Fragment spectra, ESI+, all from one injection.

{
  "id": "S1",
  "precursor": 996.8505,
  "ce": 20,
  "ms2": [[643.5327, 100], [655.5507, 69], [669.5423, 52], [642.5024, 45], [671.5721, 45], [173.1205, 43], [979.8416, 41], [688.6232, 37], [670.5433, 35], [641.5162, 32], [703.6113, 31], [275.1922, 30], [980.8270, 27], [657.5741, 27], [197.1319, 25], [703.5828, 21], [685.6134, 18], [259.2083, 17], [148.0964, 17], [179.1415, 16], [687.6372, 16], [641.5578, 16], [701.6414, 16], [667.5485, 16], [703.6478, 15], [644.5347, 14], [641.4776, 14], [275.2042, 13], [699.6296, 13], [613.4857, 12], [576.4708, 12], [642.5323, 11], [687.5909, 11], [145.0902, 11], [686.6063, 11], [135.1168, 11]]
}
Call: The ion is C63H114NO7+. This scan alone may not settle the call. Elutes at 8.4 min.
Peak assignments: m/z 980.8270 C62H110NO7+ (loss of CH4) | m/z 703.6113 C44H81NO5+• | m/z 701.6414 C46H85O4+ | m/z 699.6296 C46H83O4+ | m/z 688.6232 C44H82NO4+ | m/z 687.5909 C44H79O5+ | m/z 686.6063 C44H80NO4+ | m/z 685.6134 C45H81O4+ | m/z 670.5433 C42H72NO5+ | m/z 669.5423 C43H73O5+ | m/z 667.5485 C40H75O7+ | m/z 655.5507 C39H75O7+ | m/z 643.5327 C41H71O5+ | m/z 642.5323 C37H72NO7+ | m/z 641.5162 C41H69O5+ | m/z 641.4776 C40H65O6+ | m/z 613.4857 C39H65O5+ | m/z 197.1319 C15H17+ | m/z 173.1205 C12H15N+• | m/z 135.1168 C10H15+

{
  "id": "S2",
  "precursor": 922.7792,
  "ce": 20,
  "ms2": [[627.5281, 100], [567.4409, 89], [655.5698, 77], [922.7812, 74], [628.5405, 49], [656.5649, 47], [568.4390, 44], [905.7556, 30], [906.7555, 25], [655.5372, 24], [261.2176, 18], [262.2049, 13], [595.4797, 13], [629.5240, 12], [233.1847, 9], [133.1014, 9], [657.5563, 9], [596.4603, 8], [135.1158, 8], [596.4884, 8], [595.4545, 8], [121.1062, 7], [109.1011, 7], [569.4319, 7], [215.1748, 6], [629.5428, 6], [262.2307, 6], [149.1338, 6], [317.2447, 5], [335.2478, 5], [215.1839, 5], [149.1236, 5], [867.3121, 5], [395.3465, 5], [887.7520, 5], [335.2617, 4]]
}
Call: The ion is C59H104NO6+. This scan alone may not settle the call. Elutes at 8.5 min.

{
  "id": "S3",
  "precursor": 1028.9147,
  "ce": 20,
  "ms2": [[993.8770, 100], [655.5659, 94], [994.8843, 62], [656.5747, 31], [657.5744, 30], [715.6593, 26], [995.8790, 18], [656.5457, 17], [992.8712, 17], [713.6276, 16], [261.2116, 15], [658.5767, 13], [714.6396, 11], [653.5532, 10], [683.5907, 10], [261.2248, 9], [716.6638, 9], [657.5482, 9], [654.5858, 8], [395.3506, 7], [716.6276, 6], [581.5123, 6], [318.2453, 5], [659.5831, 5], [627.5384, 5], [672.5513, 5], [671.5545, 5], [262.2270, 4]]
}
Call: Tentative composition C65H122NO7+. Elutes at 8.5 min.
Peak assignments: m/z 994.8843 C64H116NO6+ (loss of CH6O) | m/z 715.6593 C47H87O4+ | m/z 714.6396 C46H84NO4+ | m/z 713.6276 C43H85O7+ | m/z 659.5831 C39H79O7+ | m/z 657.5482 C42H73O5+ | m/z 656.5747 C43H76O4+• | m/z 656.5457 C38H74NO7+ | m/z 655.5659 C43H75O4+ | m/z 581.5123 C36H69O5+ | m/z 395.3506 C25H47O3+

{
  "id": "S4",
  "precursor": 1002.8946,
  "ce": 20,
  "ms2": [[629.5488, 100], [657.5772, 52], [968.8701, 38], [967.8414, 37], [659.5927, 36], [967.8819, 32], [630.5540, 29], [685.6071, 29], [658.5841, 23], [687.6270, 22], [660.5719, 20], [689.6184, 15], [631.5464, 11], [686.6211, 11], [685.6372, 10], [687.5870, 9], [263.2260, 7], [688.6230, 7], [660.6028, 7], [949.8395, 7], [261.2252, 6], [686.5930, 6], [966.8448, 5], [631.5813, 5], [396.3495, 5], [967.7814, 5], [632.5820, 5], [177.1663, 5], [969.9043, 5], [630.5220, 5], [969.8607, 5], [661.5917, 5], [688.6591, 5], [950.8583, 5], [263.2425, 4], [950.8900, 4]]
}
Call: Tentative composition C63H118NO7+. The selected precursor is its M+2 isotope peak. Elutes at 8.5 min.

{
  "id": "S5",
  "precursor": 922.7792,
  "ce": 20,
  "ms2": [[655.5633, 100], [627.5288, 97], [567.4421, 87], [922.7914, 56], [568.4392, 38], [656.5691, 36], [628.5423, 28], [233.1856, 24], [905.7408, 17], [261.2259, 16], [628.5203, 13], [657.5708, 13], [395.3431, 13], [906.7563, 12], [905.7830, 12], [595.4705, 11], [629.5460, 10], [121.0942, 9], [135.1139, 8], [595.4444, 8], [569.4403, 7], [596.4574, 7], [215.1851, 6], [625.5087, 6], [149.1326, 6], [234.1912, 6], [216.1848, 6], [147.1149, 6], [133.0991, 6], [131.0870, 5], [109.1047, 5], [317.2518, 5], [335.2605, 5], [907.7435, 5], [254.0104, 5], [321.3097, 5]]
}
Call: The ion is C59H104NO6+. This scan alone may not settle the call. Elutes at 8.5 min.

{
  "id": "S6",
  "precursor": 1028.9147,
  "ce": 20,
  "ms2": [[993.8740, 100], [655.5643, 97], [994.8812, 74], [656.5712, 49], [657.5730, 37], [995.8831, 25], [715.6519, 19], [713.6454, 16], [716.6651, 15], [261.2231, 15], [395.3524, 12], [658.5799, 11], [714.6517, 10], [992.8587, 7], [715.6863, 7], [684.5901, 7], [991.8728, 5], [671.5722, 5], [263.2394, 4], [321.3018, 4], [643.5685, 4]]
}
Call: Tentative composition C65H122NO7+. Elutes at 8.5 min.
Peak assignments: m/z 994.8812 C64H116NO6+ (loss of CH6O) | m/z 716.6651 C47H88O4+• | m/z 713.6454 C47H85O4+ | m/z 658.5799 C42H76NO4+ | m/z 656.5712 C43H76O4+• | m/z 655.5643 C43H75O4+ | m/z 643.5685 C42H75O4+ | m/z 395.3524 C25H47O3+

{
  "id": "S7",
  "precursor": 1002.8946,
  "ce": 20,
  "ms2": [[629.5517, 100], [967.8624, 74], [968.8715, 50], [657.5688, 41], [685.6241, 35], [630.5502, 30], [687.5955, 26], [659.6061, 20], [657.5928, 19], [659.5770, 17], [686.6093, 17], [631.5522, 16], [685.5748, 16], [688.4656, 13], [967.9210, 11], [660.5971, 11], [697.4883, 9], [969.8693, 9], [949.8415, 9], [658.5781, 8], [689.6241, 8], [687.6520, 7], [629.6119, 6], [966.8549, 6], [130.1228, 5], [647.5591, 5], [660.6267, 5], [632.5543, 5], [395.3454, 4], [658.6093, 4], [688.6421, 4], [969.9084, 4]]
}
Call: Tentative composition C63H118NO7+. The selected precursor is its M+2 isotope peak. Elutes at 8.5 min.

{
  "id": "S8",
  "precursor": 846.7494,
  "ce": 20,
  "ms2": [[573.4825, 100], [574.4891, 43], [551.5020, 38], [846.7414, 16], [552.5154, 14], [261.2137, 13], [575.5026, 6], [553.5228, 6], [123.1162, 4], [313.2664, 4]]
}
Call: The ion is C53H100NO6+. This scan alone may not settle the call. Elutes at 8.5 min.

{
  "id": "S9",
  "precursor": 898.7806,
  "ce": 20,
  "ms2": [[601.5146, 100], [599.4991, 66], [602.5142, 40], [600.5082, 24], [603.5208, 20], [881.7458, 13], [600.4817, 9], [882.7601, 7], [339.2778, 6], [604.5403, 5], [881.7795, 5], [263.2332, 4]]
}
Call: The ion is C57H104NO6+. This scan alone may not settle the call. Elutes at 8.5 min.

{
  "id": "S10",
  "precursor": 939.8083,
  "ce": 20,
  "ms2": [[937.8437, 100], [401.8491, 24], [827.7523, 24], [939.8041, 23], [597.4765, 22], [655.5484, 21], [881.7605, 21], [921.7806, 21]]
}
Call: The ion is C59H107N2O6+. Another ion of the same compound would help confirm this. Elutes at 8.6 min.

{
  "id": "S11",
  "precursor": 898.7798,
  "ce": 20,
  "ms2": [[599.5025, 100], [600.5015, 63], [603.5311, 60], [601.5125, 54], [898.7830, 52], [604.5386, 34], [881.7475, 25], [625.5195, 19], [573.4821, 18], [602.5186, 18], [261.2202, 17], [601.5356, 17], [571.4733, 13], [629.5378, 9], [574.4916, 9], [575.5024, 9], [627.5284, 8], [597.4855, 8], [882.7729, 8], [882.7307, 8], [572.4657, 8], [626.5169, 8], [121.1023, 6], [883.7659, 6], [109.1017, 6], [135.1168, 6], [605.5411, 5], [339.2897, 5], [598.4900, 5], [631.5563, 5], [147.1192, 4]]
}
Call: The ion is C57H104NO6+. Elutes at 8.6 min.

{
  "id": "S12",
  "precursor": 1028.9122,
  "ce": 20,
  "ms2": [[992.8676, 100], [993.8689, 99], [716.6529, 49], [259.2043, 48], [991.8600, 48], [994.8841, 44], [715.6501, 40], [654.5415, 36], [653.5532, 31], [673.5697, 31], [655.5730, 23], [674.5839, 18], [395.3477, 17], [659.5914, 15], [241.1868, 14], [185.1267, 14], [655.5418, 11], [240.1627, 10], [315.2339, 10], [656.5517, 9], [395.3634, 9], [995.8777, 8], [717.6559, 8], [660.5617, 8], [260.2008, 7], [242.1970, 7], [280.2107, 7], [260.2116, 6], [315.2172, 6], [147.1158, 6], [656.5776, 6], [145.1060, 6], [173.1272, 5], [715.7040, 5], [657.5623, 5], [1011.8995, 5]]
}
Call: Tentative composition C65H122NO7+. This scan alone may not settle the call. Elutes at 8.6 min.

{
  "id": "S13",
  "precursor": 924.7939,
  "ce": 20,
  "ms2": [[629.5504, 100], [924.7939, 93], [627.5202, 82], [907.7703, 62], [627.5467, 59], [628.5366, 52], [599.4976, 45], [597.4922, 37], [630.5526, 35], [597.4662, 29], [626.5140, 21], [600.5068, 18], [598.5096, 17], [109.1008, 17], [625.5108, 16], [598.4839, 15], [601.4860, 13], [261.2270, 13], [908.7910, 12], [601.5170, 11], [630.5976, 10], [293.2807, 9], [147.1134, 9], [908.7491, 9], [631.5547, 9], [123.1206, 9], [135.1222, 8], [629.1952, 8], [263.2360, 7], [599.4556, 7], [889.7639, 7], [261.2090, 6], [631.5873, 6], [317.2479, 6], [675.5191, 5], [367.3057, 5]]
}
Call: Precursor loses NH3 to 907.7703. Fragments with one fitting formula: 109.1008 C8H13+. No confident formula. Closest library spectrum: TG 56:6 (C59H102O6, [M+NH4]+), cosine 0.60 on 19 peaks; too weak to name it. Elutes at 8.6 min.

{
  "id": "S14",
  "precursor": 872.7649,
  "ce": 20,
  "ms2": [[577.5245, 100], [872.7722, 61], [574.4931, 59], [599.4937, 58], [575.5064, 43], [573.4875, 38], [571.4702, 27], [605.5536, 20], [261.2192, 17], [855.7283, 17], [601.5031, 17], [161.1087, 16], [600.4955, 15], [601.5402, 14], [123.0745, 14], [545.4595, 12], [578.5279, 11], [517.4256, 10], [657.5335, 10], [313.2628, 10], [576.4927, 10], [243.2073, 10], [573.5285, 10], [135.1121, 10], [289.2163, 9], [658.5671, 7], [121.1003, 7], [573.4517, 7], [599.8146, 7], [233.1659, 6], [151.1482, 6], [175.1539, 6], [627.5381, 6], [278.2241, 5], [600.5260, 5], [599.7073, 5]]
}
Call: The ion is C55H102NO6+. Elutes at 8.6 min.
Peak assignments: m/z 872.7722 C55H102NO6+ (precursor) | m/z 657.5335 C41H71NO5+• | m/z 601.5402 C36H73O6+ | m/z 599.4937 C38H65NO4+• | m/z 575.5064 C37H67O4+ | m/z 574.4931 C37H66O4+• | m/z 573.4875 C37H65O4+ | m/z 573.4517 C36H61O5+ | m/z 571.4702 C37H63O4+ | m/z 517.4256 C33H57O4+ | m/z 289.2163 C19H29O2+ | m/z 151.1482 C11H19+ | m/z 121.1003 C9H13+

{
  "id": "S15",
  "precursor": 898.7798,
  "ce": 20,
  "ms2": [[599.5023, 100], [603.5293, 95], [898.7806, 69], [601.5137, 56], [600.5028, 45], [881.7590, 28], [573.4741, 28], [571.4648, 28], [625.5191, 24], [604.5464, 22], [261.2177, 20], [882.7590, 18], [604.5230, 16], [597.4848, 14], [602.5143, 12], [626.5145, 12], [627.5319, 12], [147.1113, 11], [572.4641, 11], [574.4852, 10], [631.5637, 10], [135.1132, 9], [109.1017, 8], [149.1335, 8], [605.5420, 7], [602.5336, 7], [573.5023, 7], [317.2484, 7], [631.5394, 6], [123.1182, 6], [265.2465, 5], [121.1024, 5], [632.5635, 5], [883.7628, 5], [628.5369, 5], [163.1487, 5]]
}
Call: The ion is C57H104NO6+. Elutes at 8.6 min.

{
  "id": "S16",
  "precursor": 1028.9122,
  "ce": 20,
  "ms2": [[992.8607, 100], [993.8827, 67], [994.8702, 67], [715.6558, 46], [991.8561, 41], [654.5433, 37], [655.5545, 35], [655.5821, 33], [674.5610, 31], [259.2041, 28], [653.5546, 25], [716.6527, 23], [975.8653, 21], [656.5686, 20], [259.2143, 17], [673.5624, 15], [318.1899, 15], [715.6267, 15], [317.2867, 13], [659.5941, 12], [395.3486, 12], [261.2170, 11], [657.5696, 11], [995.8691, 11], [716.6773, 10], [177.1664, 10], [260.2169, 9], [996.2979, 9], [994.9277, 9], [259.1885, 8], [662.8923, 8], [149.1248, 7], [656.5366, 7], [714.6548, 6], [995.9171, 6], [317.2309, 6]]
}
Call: Tentative composition C65H122NO7+. This scan alone may not settle the call. Elutes at 8.6 min.

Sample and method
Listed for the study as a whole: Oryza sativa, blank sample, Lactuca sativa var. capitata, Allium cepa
Instrument: Waters Xevo G2 Q-Tof
Sample metadata: organism: Brassica napus; tissue: seed
Study: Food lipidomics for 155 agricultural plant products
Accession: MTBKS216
